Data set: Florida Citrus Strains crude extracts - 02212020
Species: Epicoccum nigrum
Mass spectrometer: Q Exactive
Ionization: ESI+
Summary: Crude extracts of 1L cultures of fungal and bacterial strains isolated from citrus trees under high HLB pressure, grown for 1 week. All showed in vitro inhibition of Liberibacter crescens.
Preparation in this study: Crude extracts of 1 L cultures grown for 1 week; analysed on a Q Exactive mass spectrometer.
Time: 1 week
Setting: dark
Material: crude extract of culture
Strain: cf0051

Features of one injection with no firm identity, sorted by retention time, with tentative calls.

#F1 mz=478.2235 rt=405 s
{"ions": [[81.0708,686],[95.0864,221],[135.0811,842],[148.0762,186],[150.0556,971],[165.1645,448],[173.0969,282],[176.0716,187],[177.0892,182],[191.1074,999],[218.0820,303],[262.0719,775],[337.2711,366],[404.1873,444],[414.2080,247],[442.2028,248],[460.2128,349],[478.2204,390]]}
Best ion formula, uncertain: C28H32NO6+. Estimated probability 0.60.
Fragment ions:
- 81.0708 C6H9+
- 95.0864 C7H11+
- 135.0811 C9H11O+
- 148.0762 C9H10NO+
- 150.0556 C8H8NO2+
- 165.1645 C12H21+
- 173.0969 C12H13O+
- 176.0716 C10H10NO2+
- 191.1074 C12H15O2+
- 218.0820 C12H12NO3+
- 262.0719 C13H12NO5+
- 404.1873 C25H26NO4+ loss of C3H6O2
- 414.2080 C27H28NO3+ loss of CH2O2 + H2O
- 442.2028 C28H28NO4+ loss of 2 H2O
- 460.2128 C28H30NO5+ loss of H2O
- 478.2204 C28H32NO6+ precursor

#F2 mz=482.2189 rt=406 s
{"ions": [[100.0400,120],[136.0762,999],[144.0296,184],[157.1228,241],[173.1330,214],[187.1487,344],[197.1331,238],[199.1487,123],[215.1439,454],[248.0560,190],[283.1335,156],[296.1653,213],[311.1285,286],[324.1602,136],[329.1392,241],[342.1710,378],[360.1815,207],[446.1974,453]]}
Likely formula C27H31NO7 ([M+H]+, ion C27H32NO7+). Estimated probability 0.75.
Fragment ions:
- 100.0400 C4H6NO2+
- 136.0762 C8H10NO+
- 144.0296 C5H6NO4+
- 157.1228 C9H17O2+
- 173.1330 C13H17+
- 187.1487 C14H19+
- 197.1331 C15H17+
- 199.1487 C15H19+
- 215.1439 C15H19O+
- 248.0560 C12H10NO5+
- 283.1335 C18H19O3+ loss of C9H13NO4
- 296.1653 C19H22NO2+ loss of C8H10O5
- 311.1285 C19H19O4+ loss of C8H13NO3
- 324.1602 C20H22NO3+ loss of C7H10O4
- 329.1392 C19H21O5+ loss of C8H11NO2
- 342.1710 C20H24NO4+ loss of C7H8O3
- 360.1815 C20H26NO5+ loss of C7H6O2
- 446.1974 C27H28NO5+ loss of 2 H2O

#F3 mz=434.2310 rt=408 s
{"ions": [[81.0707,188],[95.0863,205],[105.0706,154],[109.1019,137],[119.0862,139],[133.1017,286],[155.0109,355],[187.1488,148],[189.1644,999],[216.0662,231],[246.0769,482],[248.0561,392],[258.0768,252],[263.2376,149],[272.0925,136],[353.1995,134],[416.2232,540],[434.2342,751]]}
By mass alone: 133.1017 C10H13+, 119.0862 C9H11+, 109.1019 C8H13+, 105.0706 C8H9+, 95.0863 C7H11+, 81.0707 C6H9+. No confident formula. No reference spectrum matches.

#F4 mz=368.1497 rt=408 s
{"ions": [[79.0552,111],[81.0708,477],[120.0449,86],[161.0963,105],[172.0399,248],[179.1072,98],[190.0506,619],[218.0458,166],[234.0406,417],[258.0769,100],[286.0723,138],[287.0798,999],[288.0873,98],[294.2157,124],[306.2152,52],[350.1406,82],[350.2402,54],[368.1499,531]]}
Candidate ion formulas, none certain: C21H22NO5+ (score 0.73, explains 85%); C13H26N3O7S+ (score 0.16, explains 85%). Top candidate: [M+H]+ of C21H21NO5. Assuming C21H22NO5+: fragment formulas: 350.1406 C21H20NO4+, 288.0873 C15H14NO5+, 286.0723 C15H12NO5+, 258.0769 C14H12NO4+, 234.0406 C11H8NO5+, 218.0458 C11H8NO4+, 190.0506 C10H8NO3+, 179.1072 C11H15O2+, 172.0399 C10H6NO2+, 161.0963 C11H13O+, 120.0449 C7H6NO+, 81.0708 C6H9+, 79.0552 C6H7+. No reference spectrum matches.

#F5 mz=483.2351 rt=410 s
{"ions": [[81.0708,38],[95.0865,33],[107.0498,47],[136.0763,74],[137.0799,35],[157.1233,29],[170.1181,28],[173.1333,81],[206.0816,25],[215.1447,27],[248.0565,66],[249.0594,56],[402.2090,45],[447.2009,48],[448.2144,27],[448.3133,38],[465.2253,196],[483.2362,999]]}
Neutral losses: H2O to 465.2253. By mass alone: 173.1333 C13H17+, 157.1233 C9H17O2+, 136.0763 C8H10NO+, 107.0498 C7H7O+, 95.0865 C7H11+, 81.0708 C6H9+. No confident formula. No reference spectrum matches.

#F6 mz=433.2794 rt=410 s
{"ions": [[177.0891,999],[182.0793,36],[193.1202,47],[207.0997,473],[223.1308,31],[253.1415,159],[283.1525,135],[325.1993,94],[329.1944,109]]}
Best ion formula, uncertain: C18H37N6O6+. Estimated probability 0.71.
Fragment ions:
- 177.0891 C7H9N6+
- 207.0997 C8H11N6O+
- 253.1415 C9H21N2O6+ loss of C9H16N4
- 329.1944 C13H25N6O4+ loss of C5H12O2
Chance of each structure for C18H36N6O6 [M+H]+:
- CC(C)OCN(CO)c1nc(N(CO)COC(C)C)nc(N(CO)COC(C)C)n1, p=0.06
- CCC(CN(COC)c1nc(N(COC)COC)nc(N(COC)COC)n1)OC, p=0.04
- something else, p=0.90

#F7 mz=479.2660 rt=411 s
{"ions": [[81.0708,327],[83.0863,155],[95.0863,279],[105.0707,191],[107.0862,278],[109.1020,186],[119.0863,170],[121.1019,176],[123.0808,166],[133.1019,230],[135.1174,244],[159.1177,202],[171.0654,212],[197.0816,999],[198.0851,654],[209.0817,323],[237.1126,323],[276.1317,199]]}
Best ion formula, uncertain: C26H39O8+. Estimated probability 0.80.
Fragment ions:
- 81.0708 C6H9+
- 83.0863 C6H11+
- 95.0863 C7H11+
- 105.0707 C8H9+
- 107.0862 C8H11+
- 109.1020 C8H13+
- 119.0863 C9H11+
- 121.1019 C9H13+
- 123.0808 C8H11O+
- 133.1019 C10H13+
- 135.1174 C10H15+
- 159.1177 C12H15+
- 171.0654 C8H11O4+
- 197.0816 C10H13O4+
- 209.0817 C11H13O4+
- 237.1126 C13H17O4+

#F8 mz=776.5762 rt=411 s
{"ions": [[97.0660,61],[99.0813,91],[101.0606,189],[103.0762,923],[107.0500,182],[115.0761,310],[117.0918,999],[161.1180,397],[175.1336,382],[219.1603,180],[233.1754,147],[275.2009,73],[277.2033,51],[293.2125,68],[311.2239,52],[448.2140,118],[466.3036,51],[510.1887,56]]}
Likely formula C38H78O14 ([M+NH4]+, ion C38H82NO14+). Estimated probability 0.75.
Fragment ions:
- 97.0660 C6H9O+
- 99.0813 C6H11O+
- 101.0606 C5H9O2+
- 103.0762 C5H11O2+
- 107.0500 C7H7O+
- 115.0761 C6H11O2+
- 117.0918 C6H13O2+
- 161.1180 C8H17O3+
- 175.1336 C9H19O3+
- 219.1603 C11H23O4+
- 233.1754 C12H25O4+
- 277.2033 C14H29O5+
- 293.2125 C18H29O3+
- 311.2239 C18H31O4+
Chance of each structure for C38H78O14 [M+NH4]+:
- CCOCC(O)COC(C)COC(C)COC(C)COC(C)COC(C)COC(C)COC(C)COC(C)COC(C)COC(C)COC(C)CO, p=0.13
- CC(O)COC(C)COC(C)COC(C)COC(C)COC(C)COC(C)COC(C)COC(C)COC(C)COC(C)COC(C)COCCO (in silico), p=0.08
- CC(CO)OCC(C)OCC(C)OCC(C)OCC(C)OCC(C)OCC(C)OCC(C)OCC(C)OCC(C)OCC(C)OCC(C)OCCO (in silico), p=0.06
- something else, p=0.73

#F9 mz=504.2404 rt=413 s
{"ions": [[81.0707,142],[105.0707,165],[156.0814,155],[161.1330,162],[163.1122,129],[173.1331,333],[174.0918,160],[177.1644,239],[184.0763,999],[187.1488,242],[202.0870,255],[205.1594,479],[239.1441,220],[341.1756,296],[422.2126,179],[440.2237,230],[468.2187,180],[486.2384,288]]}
Neutral losses: 2 H2O to 468.2187, CH2O2 + H2O to 440.2237. Candidate ion formulas, none certain: C30H34NO6+ (score 0.70, explains 91%). Assuming C30H34NO6+: main product ions: 468.2187 C30H30NO4+, 440.2237 C29H30NO3+, 422.2126 C29H28NO2+, 341.1756 C21H25O4+, 239.1441 C17H19O+, 205.1594 C14H21O+, 202.0870 C12H12NO2+, 187.1488 C14H19+, 184.0763 C12H10NO+, 177.1644 C13H21+, 174.0918 C11H12NO+, 173.1331 C13H17+, 163.1122 C11H15O+, 161.1330 C12H17+, 156.0814 C11H10N+, 105.0707 C8H9+, 81.0707 C6H9+. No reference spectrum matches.

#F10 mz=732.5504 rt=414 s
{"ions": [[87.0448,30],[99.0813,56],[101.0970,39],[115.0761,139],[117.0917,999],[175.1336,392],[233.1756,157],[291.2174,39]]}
[M+NH4]+ of C36H74O13, probably PPG (12), CC(O)COC(C)COC(C)COC(C)COC(C)COC(C)COC(C)COC(C)COC(C)COC(C)COC(C)COC(C)CO. Likely class: Organooxygen compounds. Estimated probability 0.89.
Fragment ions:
- 99.0813 C6H11O+
- 115.0761 C6H11O2+
- 117.0917 C6H13O2+
- 175.1336 C9H19O3+
- 233.1756 C12H25O4+
Chance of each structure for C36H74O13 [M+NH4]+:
- PPG (12), CC(O)COC(C)COC(C)COC(C)COC(C)COC(C)COC(C)COC(C)COC(C)COC(C)COC(C)COC(C)CO, p=0.89
- something else, p=0.11

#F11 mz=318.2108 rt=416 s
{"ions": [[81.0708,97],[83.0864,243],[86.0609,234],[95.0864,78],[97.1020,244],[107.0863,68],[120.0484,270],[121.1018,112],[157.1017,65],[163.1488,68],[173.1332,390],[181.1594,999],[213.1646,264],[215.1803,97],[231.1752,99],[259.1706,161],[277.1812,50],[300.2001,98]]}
Candidate ion formulas, none certain: C16H32NO3S+ (score 0.89, explains 92%). Top candidate: [M+H]+ of C16H31NO3S. Assuming C16H32NO3S+: assigned ions: 300.2001 C16H30NO2S+, 231.1752 C16H23O+, 215.1803 C16H23+, 213.1646 C16H21+, 181.1594 C12H21O+, 173.1332 C13H17+, 163.1488 C12H19+, 157.1017 C12H13+, 121.1018 C9H13+, 120.0484 C4H10NOS+, 107.0863 C8H11+, 97.1020 C7H13+, 95.0864 C7H11+, 86.0609 C4H8NO+, 83.0864 C6H11+, 81.0708 C6H9+. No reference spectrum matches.

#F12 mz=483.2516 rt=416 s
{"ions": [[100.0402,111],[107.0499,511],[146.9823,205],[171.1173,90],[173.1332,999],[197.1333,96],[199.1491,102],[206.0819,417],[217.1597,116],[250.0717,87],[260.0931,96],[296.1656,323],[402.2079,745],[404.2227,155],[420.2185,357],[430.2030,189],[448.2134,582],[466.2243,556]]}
Candidate ion formulas, none certain: C27H35N2O6+ (score 0.70, explains 93%). Assuming C27H35N2O6+: assigned ions: 466.2243 C27H32NO6+, 448.2134 C27H30NO5+, 430.2030 C27H28NO4+, 420.2185 C26H30NO4+, 404.2227 C26H30NO3+, 402.2079 C26H28NO3+, 296.1656 C19H22NO2+, 260.0931 C14H14NO4+, 250.0717 C12H12NO5+, 217.1597 C15H21O+, 206.0819 C11H12NO3+, 199.1491 C15H19+, 197.1333 C15H17+, 173.1332 C13H17+, 171.1173 C13H15+, 107.0499 C7H7O+, 100.0402 C4H6NO2+. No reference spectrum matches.

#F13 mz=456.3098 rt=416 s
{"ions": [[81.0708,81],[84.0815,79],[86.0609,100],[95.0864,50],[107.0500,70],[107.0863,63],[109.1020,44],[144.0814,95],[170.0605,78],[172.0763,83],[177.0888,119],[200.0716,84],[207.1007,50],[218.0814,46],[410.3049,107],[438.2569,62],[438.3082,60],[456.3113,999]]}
Neutral losses: CH2O2 to 410.3049. By mass alone: 144.0814 C10H10N+, 109.1020 C8H13+, 107.0863 C8H11+, 107.0500 C7H7O+, 95.0864 C7H11+, 86.0609 C4H8NO+, 84.0815 C5H10N+, 81.0708 C6H9+. No confident formula. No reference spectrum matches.

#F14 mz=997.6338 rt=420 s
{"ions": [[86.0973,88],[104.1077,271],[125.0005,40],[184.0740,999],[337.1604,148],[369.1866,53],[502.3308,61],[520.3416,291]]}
By mass alone: 104.1077 C5H14NO+, 86.0973 C5H12N+. No confident formula. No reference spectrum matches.

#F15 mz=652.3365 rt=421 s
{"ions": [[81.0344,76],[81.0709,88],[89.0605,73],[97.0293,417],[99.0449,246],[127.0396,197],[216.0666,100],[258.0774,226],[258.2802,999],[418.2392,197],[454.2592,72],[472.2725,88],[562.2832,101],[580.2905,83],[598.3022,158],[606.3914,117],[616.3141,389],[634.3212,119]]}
By mass alone: 127.0396 C6H7O3+, 99.0449 C5H7O2+, 97.0293 C5H5O2+, 89.0605 C4H9O2+, 81.0709 C6H9+, 81.0344 C5H5O+. Candidate ion formulas, none certain: C33H50NO12+ (score 0.31, explains 86%). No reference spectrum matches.

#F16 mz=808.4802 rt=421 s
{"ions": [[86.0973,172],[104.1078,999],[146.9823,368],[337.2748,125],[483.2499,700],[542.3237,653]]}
By mass alone: 104.1078 C5H14NO+, 86.0973 C5H12N+. No confident formula. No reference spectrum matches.

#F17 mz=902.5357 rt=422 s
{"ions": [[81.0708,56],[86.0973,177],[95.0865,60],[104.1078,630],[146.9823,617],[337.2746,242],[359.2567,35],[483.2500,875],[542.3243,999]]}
By mass alone: 104.1078 C5H14NO+, 95.0865 C7H11+, 86.0973 C5H12N+, 81.0708 C6H9+. No confident formula. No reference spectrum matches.

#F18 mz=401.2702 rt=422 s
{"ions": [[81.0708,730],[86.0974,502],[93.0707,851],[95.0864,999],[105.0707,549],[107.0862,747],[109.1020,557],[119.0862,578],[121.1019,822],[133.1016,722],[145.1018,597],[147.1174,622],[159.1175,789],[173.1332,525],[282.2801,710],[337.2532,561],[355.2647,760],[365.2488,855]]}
Neutral losses: 2 H2O to 365.2488, CH2O2 to 355.2647. By mass alone: 173.1332 C13H17+, 159.1175 C12H15+, 147.1174 C11H15+, 145.1018 C11H13+, 133.1016 C10H13+, 121.1019 C9H13+, 119.0862 C9H11+, 109.1020 C8H13+, 107.0862 C8H11+, 105.0707 C8H9+, 95.0864 C7H11+, 93.0707 C7H9+, 86.0974 C5H12N+, 81.0708 C6H9+. No confident formula. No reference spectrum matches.

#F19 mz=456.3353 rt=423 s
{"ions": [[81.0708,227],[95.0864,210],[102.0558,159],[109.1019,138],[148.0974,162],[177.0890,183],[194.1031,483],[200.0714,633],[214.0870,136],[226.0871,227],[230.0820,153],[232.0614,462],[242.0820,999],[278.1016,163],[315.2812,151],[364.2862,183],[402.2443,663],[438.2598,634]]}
By mass alone: 148.0974 C6H14NO3+, 109.1019 C8H13+, 102.0558 C4H8NO2+, 95.0864 C7H11+, 81.0708 C6H9+. No confident formula. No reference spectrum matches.

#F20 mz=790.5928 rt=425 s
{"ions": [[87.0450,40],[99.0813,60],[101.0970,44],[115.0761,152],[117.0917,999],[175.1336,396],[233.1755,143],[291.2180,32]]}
[M+NH4]+ of C39H80O14, probably CC(O)COC(C)COC(C)COC(C)COC(C)COC(C)COC(C)COC(C)COC(C)COC(C)COC(C)COC(C)COC(C)CO. Likely class: Organooxygen compounds. Estimated probability 0.76.
Fragment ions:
- 87.0450 C4H7O2+
- 99.0813 C6H11O+
- 101.0970 C6H13O+
- 115.0761 C6H11O2+
- 117.0917 C6H13O2+
- 175.1336 C9H19O3+
- 233.1755 C12H25O4+
Chance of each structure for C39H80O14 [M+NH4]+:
- CC(O)COC(C)COC(C)COC(C)COC(C)COC(C)COC(C)COC(C)COC(C)COC(C)COC(C)COC(C)COC(C)CO, p=0.76
- something else, p=0.24

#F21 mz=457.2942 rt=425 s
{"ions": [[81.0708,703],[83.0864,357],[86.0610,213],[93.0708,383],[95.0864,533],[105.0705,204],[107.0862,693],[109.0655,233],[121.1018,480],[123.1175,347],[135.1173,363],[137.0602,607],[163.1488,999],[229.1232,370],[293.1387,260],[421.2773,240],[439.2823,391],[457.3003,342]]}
Best ion formula, uncertain: C26H42NaO5+. Estimated probability 0.57.
Fragment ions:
- 81.0708 C6H9+
- 83.0864 C6H11+
- 93.0708 C7H9+
- 95.0864 C7H11+
- 105.0705 C8H9+
- 107.0862 C8H11+
- 109.0655 C7H9O+
- 121.1018 C9H13+
- 123.1175 C9H15+
- 135.1173 C10H15+
- 137.0602 C8H9O2+
- 163.1488 C12H19+
- 229.1232 C15H17O2+
- 293.1387 C14H22NaO5+ loss of C12H20
- 457.3003 C26H42NaO5+ precursor
Chance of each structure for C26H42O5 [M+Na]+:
- 1alpha,24,25-trihydroxy-22-oxavitamin D3, C=C1C(=CC=C2CCCC3(C)C2CCC3C(C)OCC(O)C(C)(C)O)CC(O)CC1O, p=0.14
- something else, p=0.86

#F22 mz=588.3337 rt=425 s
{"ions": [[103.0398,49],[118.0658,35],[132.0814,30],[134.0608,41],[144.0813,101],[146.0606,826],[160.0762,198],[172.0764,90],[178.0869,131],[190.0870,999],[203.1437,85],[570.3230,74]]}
Candidate ion formulas, none certain: C36H46NO6+ (score 0.64, explains 98%); C29H51NO9P+ (score 0.34, explains 98%). Assuming C36H46NO6+: main product ions: 570.3230 C36H44NO5+, 203.1437 C14H19O+, 190.0870 C11H12NO2+, 178.0869 C10H12NO2+, 172.0764 C11H10NO+, 160.0762 C10H10NO+, 146.0606 C9H8NO+, 144.0813 C10H10N+, 134.0608 C8H8NO+, 103.0398 C4H7O3+. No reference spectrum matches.

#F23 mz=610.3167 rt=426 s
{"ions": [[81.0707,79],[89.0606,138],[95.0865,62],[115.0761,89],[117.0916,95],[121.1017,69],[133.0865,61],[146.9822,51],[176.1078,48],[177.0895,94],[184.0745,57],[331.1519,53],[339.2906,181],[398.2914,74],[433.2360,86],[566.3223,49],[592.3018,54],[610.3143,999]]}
By mass alone: 133.0865 C6H13O3+, 121.1017 C9H13+, 117.0916 C6H13O2+, 115.0761 C6H11O2+, 95.0865 C7H11+, 89.0606 C4H9O2+, 81.0707 C6H9+. No confident formula. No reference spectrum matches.

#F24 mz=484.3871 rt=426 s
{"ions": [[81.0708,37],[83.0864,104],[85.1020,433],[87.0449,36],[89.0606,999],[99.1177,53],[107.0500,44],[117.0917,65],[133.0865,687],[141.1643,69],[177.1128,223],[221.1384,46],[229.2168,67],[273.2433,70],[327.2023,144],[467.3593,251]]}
Tentatively CCCCCCCCCCOCCOCCOCCOCCOCCOCCOCCO or a related isomer (C24H50O8, [M+NH4]+). Likely class: Organooxygen compounds. Estimated probability 0.65.
Fragment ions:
- 83.0864 C6H11+
- 85.1020 C6H13+
- 89.0606 C4H9O2+
- 99.1177 C7H15+
- 107.0500 C7H7O+
- 117.0917 C6H13O2+
- 133.0865 C6H13O3+
- 141.1643 C10H21+
- 177.1128 C8H17O4+
- 229.2168 C14H29O2+
- 327.2023 C14H31O8+ loss of C10H23N
- 467.3593 C24H51O8+ loss of NH3
Chance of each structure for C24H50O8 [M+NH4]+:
- CCCCCCCCCCOCCOCCOCCOCCOCCOCCOCCO, p=0.65
- something else, p=0.35

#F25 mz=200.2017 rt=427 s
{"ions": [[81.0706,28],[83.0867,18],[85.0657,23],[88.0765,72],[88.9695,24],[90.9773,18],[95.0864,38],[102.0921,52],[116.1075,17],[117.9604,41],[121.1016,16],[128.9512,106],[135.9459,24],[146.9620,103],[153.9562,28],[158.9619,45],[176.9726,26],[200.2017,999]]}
The ion is C12H26NO+.
